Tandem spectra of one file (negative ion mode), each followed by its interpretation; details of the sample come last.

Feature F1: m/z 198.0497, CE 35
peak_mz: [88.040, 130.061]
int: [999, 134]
annotation: ["C3H6NO2-", "C4H8N3O2-"]
Which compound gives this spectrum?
Ion C5H9N3NaO4-, likely [M-H+HCOONa]- of C4H9N3O2; structure open. This ion alone may not settle the call. It comes off at 48 s.

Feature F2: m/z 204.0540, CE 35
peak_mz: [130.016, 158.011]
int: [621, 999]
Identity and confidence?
Mass differences fit C2H6O to 158.011. Ranked ion formulas (unconfirmed): C6H11N3O3P- 0.12. The spectrum may be mixed. It comes off at 48 s.

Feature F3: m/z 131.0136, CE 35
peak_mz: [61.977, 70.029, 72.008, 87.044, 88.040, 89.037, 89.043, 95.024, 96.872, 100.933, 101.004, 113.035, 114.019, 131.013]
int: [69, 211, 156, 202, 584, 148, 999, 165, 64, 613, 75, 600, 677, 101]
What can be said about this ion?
No confident match or formula. The spectrum may be mixed. It comes off at 48 s.

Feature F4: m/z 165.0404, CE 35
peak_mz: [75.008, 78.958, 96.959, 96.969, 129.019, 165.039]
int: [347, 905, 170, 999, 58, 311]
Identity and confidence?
Composition C5H9O6-; not identified further. Much of the strong signal is not assigned to this ion. It comes off at 49 s.

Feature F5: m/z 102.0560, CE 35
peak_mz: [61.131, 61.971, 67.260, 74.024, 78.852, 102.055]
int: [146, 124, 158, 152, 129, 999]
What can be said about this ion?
Composition C4H8NO2-; not identified further. May be an in-source fragment. It comes off at 49 s.

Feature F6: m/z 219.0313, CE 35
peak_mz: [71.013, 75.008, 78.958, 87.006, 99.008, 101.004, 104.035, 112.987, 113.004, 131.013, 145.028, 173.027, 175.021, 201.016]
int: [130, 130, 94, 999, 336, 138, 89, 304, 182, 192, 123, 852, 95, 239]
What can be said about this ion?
Not annotated. The spectrum may be mixed. It comes off at 49 s.

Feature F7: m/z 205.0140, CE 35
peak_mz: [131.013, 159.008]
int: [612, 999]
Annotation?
Likely inorganic or metal-containing ion. This scan alone may not settle the call. It comes off at 49 s.

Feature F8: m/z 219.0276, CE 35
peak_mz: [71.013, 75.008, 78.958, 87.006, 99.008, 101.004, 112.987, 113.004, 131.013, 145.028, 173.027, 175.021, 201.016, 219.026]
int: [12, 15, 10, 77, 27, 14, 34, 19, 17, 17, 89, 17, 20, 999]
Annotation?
Mass differences fit H2O to 201.016. It comes off at 49 s.

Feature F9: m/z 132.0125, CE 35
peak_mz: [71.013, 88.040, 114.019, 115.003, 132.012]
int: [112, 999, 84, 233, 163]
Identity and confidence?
Likely inorganic or metal-containing ion. This scan alone may not settle the call. The spectrum may be mixed. It comes off at 50 s.

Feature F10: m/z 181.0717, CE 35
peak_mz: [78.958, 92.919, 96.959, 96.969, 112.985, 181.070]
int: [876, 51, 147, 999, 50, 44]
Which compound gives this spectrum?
Ion formula probably C6H13O6-. This scan alone may not settle the call. Much of the strong signal is not assigned to this ion. It comes off at 50 s.

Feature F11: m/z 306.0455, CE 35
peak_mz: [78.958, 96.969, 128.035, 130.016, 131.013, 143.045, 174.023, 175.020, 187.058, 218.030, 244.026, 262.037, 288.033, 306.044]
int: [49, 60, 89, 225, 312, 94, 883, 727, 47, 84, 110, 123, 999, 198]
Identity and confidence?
Mass differences fit H2O to 288.033. It comes off at 50 s.

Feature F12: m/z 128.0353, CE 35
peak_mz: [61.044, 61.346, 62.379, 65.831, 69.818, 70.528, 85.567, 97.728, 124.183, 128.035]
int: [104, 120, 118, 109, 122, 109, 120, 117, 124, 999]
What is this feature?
Ion formula probably C5H6NO3-. This scan alone may not settle the call. Much of the strong signal is not assigned to this ion. It comes off at 51 s.

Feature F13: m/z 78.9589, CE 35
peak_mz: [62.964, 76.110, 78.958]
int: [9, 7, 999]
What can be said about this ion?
Composition O3P-; not identified further. May be an in-source fragment. It comes off at 51 s.

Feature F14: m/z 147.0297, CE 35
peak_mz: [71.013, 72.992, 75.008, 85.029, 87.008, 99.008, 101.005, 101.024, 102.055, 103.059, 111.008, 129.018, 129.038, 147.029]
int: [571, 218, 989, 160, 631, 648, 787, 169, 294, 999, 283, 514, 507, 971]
annotation: ["C3H3O2-", "C2HO3-", "C2H3O3-", "C4H5O2-", "C3H3O3-", "C4H3O3-", null, "C4H5O3-", null, null, "C5H3O3-", "C5H5O4-", null, "C5H7O5- precursor"]
Which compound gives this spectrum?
Composition C5H7O5-; not identified further. It comes off at 52 s.

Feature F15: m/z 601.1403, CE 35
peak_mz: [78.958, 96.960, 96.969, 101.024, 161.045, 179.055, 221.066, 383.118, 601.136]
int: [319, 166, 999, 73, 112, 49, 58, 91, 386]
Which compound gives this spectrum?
Unknown. It comes off at 52 s.

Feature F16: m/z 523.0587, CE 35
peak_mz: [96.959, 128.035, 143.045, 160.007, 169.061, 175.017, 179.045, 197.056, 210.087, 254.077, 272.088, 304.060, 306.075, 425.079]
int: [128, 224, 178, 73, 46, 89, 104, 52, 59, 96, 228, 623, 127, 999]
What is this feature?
Mass differences fit H3PO4 to 425.079. It comes off at 52 s.

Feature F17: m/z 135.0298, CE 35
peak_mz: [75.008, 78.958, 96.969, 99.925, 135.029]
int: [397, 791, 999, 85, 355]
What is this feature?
Ion formula probably C4H7O5-. May be an in-source fragment. Much of the strong signal is not assigned to this ion. It comes off at 53 s.

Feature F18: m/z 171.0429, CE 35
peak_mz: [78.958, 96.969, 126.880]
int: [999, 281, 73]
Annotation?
Likely inorganic or metal-containing ion. It comes off at 53 s.

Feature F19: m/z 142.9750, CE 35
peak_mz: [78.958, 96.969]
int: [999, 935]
annotation: ["O3P-", "H2O4P-"]
Best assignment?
Ion formula probably CH4O6P-. It comes off at 53 s.

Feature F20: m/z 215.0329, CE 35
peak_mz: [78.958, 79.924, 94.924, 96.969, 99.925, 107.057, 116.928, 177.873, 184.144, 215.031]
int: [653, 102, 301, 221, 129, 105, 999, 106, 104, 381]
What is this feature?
Ion formula probably C5H12O7P-. This scan alone may not settle the call. Much of the strong signal is not assigned to this ion. It comes off at 54 s.

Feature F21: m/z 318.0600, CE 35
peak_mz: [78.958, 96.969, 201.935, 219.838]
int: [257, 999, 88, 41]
annotation: ["O3P-", "H2O4P-", null, null]
Annotation?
Composition C8H17NO10P-; not identified further. This scan alone may not settle the call. It comes off at 54 s.

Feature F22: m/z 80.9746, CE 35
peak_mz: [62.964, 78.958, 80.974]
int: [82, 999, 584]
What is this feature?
Composition H2O3P-; not identified further. May be an in-source fragment. It comes off at 55 s.

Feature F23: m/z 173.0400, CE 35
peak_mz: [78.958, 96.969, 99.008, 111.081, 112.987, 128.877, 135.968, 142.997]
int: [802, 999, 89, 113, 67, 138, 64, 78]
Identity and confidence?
No confident match or formula. The spectrum may be mixed. It comes off at 55 s.

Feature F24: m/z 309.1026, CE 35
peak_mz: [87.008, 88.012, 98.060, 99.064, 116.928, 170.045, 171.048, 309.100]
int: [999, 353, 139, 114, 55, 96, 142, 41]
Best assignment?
[M-H]- of C11H19NO9, probably N-acetylneuraminate, CC(=O)NC1C(O)CC(O)(C(=O)O)OC1C(O)C(O)CO. The selected precursor is its M+1 isotope peak. It comes off at 55 s.

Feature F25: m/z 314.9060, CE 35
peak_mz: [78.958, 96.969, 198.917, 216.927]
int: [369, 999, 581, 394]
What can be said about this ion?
Likely inorganic or metal-containing ion. It comes off at 55 s.

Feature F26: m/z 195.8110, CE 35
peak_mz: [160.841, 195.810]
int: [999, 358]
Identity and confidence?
Likely inorganic or metal-containing ion. It comes off at 55 s.

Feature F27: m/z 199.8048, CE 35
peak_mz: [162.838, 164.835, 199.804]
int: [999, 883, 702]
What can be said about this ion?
Likely inorganic or metal-containing ion. This scan alone may not settle the call. It comes off at 56 s.

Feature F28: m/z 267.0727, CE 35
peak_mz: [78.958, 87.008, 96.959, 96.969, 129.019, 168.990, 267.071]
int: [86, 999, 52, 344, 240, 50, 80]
annotation: [null, "C3H3O3-", null, null, "C5H5O4-", null, "C9H15O9- precursor"]
What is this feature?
[M-H]- of C9H16O9, probably deamino-beta-neuraminic acid, O=C(O)C1(O)CC(O)C(O)C(C(O)C(O)CO)O1. It comes off at 57 s.
Ranked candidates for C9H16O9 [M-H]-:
  deamino-beta-neuraminic acid, O=C(O)C1(O)CC(O)C(O)C(C(O)C(O)CO)O1 75%
  siaX, O=C(O)C(=O)CC(O)C(O)C(O)C(O)C(O)CO 3%
  none of these 22%

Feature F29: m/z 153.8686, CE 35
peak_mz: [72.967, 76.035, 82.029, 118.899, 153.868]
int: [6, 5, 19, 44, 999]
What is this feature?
Likely inorganic or metal-containing ion. This scan alone may not settle the call. It comes off at 57 s.

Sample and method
Organism: Homo sapiens
Acquired on: Thermo Fusion Tribrid Orbitrap
Study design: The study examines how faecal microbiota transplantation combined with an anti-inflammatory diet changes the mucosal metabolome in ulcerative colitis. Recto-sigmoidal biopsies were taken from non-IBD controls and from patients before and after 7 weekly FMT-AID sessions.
Clinical group: ulcerative colitis
Material: colon biopsy
Treatment: before FMT-AID
Sample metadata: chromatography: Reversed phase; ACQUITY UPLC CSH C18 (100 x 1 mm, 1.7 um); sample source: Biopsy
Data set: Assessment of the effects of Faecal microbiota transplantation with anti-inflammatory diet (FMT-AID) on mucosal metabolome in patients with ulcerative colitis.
